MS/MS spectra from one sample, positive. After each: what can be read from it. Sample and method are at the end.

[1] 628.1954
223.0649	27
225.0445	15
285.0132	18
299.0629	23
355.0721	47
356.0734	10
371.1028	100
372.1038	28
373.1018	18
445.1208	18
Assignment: Reads as siloxane background ion. Estimated probability 0.95. RT = 11.4 min

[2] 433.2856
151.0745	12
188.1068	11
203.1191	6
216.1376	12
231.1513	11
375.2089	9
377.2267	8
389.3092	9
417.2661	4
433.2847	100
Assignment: C28H37N2O2+; most likely C28H36N2O2 as [M+H]+. No structure assigned. RT = 10.9 min

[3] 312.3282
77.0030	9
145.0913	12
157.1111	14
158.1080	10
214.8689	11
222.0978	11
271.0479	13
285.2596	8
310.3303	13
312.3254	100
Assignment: Tentative composition C20H42NO+. A better scan would help confirm this. RT = 11.5 min

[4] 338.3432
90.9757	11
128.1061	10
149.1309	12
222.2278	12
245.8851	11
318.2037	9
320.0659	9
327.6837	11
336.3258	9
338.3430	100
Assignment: Tentative composition C22H44NO+. A better scan would help confirm this. RT = 11.2 min

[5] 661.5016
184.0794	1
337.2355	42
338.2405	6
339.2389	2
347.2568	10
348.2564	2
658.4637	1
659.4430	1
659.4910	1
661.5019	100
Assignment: Candidate ion formulas, none certain: C35H69N2O9+ (71% of fragment height). RT = 10.9 min

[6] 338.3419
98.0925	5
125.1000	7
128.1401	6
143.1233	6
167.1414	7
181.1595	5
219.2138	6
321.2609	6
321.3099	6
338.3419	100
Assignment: Ion formula C22H44NO+; adduct and structure open. A better scan would help confirm this. RT = 11.5 min

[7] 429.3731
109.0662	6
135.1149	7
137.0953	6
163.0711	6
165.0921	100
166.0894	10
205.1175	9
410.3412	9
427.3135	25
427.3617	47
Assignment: Tentative composition C29H49O2+. RT = 11.2 min

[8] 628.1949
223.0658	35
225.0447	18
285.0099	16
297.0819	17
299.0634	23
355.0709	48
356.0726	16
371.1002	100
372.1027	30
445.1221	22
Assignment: Reads as siloxane background ion. Estimated probability 0.95. RT = 11.4 min

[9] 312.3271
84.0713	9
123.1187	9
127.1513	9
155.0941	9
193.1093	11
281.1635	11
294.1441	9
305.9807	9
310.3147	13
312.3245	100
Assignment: Tentative composition C20H42NO+. A better scan would help confirm this. RT = 11.2 min

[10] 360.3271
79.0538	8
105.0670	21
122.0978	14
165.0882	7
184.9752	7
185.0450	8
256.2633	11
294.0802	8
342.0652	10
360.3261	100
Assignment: Tentative composition C24H42NO+. RT = 11.1 min

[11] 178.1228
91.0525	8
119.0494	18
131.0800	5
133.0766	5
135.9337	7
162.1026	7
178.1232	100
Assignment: Ion formula C11H16NO+; adduct and structure open. A better scan would help confirm this. Estimated probability 0.98. RT = 11.3 min.
Ranked candidates for C11H16NO [M]+: 0.25 trimethyl(phenacyl)azanium, C[N+](C)(C)CC(=O)c1ccccc1 | 0.16 (2-formylphenyl)methyl-trimethylazanium, C[N+](C)(C)Cc1ccccc1C=O | 0.12 [(E)-2-(4-hydroxyphenyl)ethenyl]-trimethylazanium, C[N+](C)(C)C=Cc1ccc(O)cc1 | 0.04 trimethyl-(4-methylbenzoyl)azanium, Cc1ccc(C(=O)[N+](C)(C)C)cc1 | 0.43 other
Assigned peaks: 119.0494 = C8H7O+ (C3H9N lost) | 162.1026 = C11H14O+• | 178.1232 = C11H16NO+ precursor

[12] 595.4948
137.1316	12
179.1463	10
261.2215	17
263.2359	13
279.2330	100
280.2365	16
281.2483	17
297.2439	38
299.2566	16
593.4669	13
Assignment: Tentative composition C36H67O6+. A better scan would help confirm this. RT = 10.8 min

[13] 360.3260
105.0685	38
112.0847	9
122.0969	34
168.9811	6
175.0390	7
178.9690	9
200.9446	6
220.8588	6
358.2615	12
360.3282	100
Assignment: By mass alone: 122.0969 C8H12N+. RT = 11.1 min

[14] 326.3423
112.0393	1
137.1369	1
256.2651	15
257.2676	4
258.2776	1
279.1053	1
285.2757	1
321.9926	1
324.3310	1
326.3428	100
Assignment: Ion formula C21H44NO+; adduct and structure open. RT = 11.3 min

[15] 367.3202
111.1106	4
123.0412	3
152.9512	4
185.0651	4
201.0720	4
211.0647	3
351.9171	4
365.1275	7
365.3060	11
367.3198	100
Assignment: Unassigned. RT = 11.2 min

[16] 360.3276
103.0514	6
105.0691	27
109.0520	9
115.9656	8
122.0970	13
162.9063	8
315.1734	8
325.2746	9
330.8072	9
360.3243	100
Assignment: Tentative composition C24H42NO+. RT = 11.2 min

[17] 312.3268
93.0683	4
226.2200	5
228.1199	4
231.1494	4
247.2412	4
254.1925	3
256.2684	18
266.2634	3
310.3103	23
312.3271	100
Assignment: Tentative composition C20H42NO+. RT = 11.0 min

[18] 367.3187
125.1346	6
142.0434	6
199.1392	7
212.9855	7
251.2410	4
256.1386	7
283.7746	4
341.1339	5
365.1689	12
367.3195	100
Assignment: Tentative composition C21H44NaO3+. A better scan would help confirm this. RT = 11.2 min

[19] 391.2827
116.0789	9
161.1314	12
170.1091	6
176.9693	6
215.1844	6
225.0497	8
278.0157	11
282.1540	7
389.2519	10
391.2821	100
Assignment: Tentative composition C22H40NaO4+. This ion alone may not settle the call. RT = 11.1 min

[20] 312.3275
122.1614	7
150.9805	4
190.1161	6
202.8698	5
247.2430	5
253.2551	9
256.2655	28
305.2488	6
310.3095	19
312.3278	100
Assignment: No confident match or formula. RT = 11.0 min

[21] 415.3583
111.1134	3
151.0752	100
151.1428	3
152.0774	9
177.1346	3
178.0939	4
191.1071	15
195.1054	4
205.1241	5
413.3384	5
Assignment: Tentative composition C28H47O2+. A better scan would help confirm this. Estimated probability 0.90. RT = 10.8 min.
Ranked candidates for C28H46O2 [M+H]+: 0.11 CC(=CCCC1(C)CCc2cc(O)c(C)c(C)c2O1)CCCC(C)CCCC(C)C | 0.10 CC(=CCCC(C)CCCC1(C)CCc2cc(O)c(C)c(C)c2O1)CCCC(C)C | 0.09 CC(C)=CCCC(C)CCCC(C)CCCC1(C)CCc2cc(O)c(C)c(C)c2O1 | 0.04 CC(C)=CCCC(C)CCCC(C)CCCC1(C)CCc2c(C)c(O)cc(C)c2O1 | 0.03 CC(=CCCC(C)CCCC1(C)CCc2c(C)c(O)cc(C)c2O1)CCCC(C)C | 0.63 other
Assigned peaks: 151.0752 = C9H11O2+ | 191.1071 = C12H15O2+

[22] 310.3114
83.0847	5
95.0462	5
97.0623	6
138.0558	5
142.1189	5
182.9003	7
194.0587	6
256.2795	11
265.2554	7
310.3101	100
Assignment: Tentative composition C20H40NO+. RT = 10.9 min

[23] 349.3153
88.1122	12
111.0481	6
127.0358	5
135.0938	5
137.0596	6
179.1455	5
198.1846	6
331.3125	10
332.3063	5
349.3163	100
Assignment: By mass alone: 88.1122 C5H14N+. RT = 11.4 min

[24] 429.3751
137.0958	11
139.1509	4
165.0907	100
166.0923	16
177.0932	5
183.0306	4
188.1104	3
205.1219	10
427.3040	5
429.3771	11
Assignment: C29H49O2+; most likely C29H48O2 as [M+H]+. No structure assigned. Class: Prenol lipids. A better scan would help confirm this. Estimated probability 0.78. RT = 11.1 min.
Ranked candidates for C29H48O2 [M+H]+: 0.17 Cc1c(C)c2c(c(C)c1O)CCC(C)(C=CCC(C)CCCC(C)CCCC(C)C)O2 | 0.05 Cc1c(C)c2c(c(C)c1O)CCC(C)(CCCC(C)CCCC(C)CCC1CC1C)O2 | 0.04 C=C(C)C(CCC(C)CCCC(C)C)CCC1(C)CCc2c(C)c(O)c(C)c(C)c2O1 | 0.03 CCCCCCCCCCCCCC=CCC1(C)CCc2c(C)c(O)c(C)c(C)c2O1 | 0.71 other
Assigned peaks: 137.0958 = C9H13O+ | 165.0907 = C10H13O2+ | 205.1219 = C13H17O2+

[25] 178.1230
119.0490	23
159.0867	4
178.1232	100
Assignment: Ion formula C11H16NO+; adduct and structure open. A better scan would help confirm this. Estimated probability 0.98. RT = 11.3 min.
Ranked candidates for C11H16NO [M]+: 0.25 trimethyl(phenacyl)azanium, C[N+](C)(C)CC(=O)c1ccccc1 | 0.16 (2-formylphenyl)methyl-trimethylazanium, C[N+](C)(C)Cc1ccccc1C=O | 0.12 [(E)-2-(4-hydroxyphenyl)ethenyl]-trimethylazanium, C[N+](C)(C)C=Cc1ccc(O)cc1 | 0.04 trimethyl-(4-methylbenzoyl)azanium, Cc1ccc(C(=O)[N+](C)(C)C)cc1 | 0.43 other
Assigned peaks: 119.0490 = C8H7O+ (C3H9N lost) | 178.1232 = C11H16NO+ precursor

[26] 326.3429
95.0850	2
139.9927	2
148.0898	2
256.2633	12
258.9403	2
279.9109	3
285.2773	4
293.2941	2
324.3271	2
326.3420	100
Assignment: [M+H]+ of C21H43NO; probably amylamine-C16:0, CCCCCCCCCCCCCCCC(=O)NCCCCC or a near isomer. RT = 11.3 min

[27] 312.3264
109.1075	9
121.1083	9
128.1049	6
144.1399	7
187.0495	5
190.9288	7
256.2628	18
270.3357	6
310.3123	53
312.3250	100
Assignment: Tentative composition C20H42NO+. A better scan would help confirm this. RT = 11.0 min

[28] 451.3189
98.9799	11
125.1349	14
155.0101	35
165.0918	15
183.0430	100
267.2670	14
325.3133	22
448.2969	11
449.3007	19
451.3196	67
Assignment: Candidate ion formulas, none certain: C23H48O6P+ (52% of fragment height). RT = 11.3 min

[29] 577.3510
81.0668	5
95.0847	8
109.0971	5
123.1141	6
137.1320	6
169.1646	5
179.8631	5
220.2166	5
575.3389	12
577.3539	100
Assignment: By mass alone: 137.1320 C10H17+, 95.0847 C7H11+. RT = 11.0 min

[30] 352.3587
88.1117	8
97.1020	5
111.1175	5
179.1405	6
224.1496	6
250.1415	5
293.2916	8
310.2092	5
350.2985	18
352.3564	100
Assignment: Tentative composition C23H46NO+. A better scan would help confirm this. RT = 11.4 min

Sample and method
Organism: Mus musculus
MS platform: maXis
Sample metadata: material: feces; method: reverse phase C18, ESI positive, maXis Impact HD; strain: C57Bl/6; extract: ethanol-water (9:1); antibiotics: none; time: 11 months; treatment: normal chow diet; health: NASH, adenomas, no IgA; genotype: Iga knockout
Project: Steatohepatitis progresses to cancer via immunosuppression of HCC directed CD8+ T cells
